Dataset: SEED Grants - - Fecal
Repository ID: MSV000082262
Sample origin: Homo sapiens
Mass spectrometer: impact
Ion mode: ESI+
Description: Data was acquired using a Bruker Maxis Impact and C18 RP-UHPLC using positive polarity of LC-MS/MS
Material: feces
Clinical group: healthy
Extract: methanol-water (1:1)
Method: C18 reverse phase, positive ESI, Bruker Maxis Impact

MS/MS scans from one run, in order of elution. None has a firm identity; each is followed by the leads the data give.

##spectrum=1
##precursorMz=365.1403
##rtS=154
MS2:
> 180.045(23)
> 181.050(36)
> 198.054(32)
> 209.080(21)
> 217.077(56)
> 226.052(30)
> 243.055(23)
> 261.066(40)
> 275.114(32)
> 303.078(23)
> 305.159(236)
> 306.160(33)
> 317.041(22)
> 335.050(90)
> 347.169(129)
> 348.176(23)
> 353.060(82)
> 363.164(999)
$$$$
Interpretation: Tentative composition C20H22NaO5+. This ion alone may not settle the call. Much of the strong signal is not assigned to this ion.

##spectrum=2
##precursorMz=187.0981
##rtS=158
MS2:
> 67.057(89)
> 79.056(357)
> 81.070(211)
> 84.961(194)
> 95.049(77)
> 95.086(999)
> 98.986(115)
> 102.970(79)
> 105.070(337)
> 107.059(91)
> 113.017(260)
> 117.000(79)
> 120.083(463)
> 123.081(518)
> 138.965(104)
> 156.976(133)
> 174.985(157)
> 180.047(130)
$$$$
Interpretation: Likely formula C9H14O4 ([M+H]+, ion C9H15O4+).
Peak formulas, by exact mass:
- 123.081 C8H11O+ (loss of CH2O2 + H2O)
- 105.070 C8H9+ (loss of CH6O4)
- 95.086 C7H11+ (loss of C2H4O4)
- 95.049 C6H7O+ (loss of C3H8O3)
- 81.070 C6H9+
- 79.056 C6H7+

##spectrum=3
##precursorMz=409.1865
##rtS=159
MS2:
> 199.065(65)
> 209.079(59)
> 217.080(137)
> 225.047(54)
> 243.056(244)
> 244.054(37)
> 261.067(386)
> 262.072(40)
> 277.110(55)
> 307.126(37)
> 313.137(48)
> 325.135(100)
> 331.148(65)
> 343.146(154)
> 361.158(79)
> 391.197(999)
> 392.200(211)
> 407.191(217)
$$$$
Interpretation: Tentative composition C19H30NaO8+. A better scan would help confirm this. Much of the strong signal is not assigned to this ion.

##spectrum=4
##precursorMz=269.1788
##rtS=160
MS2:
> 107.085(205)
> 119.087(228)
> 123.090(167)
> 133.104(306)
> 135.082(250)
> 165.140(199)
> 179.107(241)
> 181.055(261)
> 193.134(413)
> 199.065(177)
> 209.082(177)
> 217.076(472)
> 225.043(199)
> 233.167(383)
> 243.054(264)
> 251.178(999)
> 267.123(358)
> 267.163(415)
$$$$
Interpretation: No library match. No formula scored well. Low-mass fragments fit 165.140 C10H17N2+.

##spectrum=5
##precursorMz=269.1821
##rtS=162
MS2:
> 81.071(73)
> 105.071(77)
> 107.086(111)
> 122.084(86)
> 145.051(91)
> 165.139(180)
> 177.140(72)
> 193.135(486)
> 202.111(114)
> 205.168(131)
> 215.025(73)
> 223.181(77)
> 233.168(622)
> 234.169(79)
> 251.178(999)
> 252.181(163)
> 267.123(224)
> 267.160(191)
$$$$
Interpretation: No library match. No formula scored well. Losses from the precursor: CH2O2 + H2O to 205.168.

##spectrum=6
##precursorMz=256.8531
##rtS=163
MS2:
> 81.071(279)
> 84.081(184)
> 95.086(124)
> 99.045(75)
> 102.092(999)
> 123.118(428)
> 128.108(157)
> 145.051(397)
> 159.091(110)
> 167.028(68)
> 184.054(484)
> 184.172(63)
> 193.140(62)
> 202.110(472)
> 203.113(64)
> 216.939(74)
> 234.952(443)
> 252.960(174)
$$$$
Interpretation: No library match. No formula scored well.

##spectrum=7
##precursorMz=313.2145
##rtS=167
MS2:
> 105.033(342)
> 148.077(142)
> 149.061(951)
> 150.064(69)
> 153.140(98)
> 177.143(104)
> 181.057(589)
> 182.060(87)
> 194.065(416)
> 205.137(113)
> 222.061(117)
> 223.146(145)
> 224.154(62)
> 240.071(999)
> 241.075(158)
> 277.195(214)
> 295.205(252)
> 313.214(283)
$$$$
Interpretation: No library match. No formula scored well. Losses from the precursor: H2O to 295.205, 2 H2O to 277.195. Low-mass fragments fit 153.140 C9H17N2+.

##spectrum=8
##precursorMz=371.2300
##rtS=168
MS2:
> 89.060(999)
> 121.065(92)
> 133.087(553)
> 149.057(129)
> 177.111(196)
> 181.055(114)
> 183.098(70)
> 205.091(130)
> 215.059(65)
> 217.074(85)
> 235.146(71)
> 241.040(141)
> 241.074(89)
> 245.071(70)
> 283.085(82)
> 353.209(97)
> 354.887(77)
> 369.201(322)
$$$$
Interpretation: Tentatively Octaethylene glycol, OCCOCCOCCOCCOCCOCCOCCOCCO (C16H34O9, [M+H]+). A better scan would help confirm this.
Chance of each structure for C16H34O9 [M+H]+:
- Octaethylene glycol, OCCOCCOCCOCCOCCOCCOCCOCCO 0.64
- none of these 0.36
Peak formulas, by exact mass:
- 177.111 C8H17O4+
- 133.087 C6H13O3+
- 121.065 C8H9O+
- 89.060 C4H9O2+

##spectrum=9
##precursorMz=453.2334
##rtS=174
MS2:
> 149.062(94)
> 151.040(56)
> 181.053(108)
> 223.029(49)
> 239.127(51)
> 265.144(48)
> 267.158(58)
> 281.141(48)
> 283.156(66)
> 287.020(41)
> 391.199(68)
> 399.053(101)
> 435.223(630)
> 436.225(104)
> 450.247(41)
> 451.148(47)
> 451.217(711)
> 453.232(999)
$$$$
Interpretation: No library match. Ranked ion formulas (unconfirmed): C25H33N4O2S+ 0.24. Losses from the precursor: H2O to 435.223.

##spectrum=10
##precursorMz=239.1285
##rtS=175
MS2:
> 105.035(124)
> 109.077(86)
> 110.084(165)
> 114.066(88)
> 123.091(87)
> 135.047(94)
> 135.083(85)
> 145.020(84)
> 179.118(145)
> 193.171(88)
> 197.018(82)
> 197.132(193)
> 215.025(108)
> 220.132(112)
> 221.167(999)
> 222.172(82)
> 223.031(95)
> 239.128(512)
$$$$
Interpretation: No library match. No formula scored well. Losses from the precursor: C5H7NO3 to 110.084. Low-mass fragments fit 109.077 C6H9N2+.

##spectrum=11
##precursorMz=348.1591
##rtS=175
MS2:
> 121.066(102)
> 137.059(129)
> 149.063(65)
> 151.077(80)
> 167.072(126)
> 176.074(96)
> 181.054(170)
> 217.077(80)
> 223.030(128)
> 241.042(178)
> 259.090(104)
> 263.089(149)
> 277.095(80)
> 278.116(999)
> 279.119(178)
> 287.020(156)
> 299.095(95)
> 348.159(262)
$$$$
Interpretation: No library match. Ranked ion formulas (unconfirmed): C19H23FNO4+ 0.14; C14H26N3O5S+ 0.11.

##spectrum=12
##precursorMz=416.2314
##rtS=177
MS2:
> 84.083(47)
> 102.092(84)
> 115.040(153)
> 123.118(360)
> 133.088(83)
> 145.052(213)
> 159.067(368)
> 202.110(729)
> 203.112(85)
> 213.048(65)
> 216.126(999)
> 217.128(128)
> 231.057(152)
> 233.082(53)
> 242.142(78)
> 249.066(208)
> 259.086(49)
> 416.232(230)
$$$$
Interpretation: Likely formula C20H33NO8 ([M+H]+, ion C20H34NO8+). A better scan would help confirm this.
Peak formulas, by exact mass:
- 416.232 precursor
- 242.142 C12H20NO4+
- 216.126 C10H18NO4+
- 202.110 C9H16NO4+
- 159.067 C7H11O4+
- 123.118 C9H15+
- 115.040 C5H7O3+
- 102.092 C5H12NO+

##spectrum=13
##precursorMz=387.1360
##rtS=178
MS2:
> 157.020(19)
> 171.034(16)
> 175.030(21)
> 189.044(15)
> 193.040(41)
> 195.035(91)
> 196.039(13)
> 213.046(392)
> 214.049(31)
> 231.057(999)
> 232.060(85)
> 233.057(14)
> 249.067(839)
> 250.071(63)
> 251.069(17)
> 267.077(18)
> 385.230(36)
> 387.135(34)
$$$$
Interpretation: Reads as metal adduct ion.

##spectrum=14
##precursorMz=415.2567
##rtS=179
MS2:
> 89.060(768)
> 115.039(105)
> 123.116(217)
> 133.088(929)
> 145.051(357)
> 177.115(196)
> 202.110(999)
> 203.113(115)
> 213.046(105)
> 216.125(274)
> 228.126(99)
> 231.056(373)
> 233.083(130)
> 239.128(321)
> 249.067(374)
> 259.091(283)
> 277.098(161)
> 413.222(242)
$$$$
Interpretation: Tentative composition C18H39O10+. Much of the strong signal is not assigned to this ion.

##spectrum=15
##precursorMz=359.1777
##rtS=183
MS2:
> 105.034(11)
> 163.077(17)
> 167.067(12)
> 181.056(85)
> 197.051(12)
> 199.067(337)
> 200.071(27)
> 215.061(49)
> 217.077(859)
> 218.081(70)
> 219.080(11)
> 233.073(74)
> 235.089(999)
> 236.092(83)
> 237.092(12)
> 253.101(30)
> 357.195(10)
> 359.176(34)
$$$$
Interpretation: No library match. Ranked ion formulas (unconfirmed): C20H24FN2O3+ 0.28.
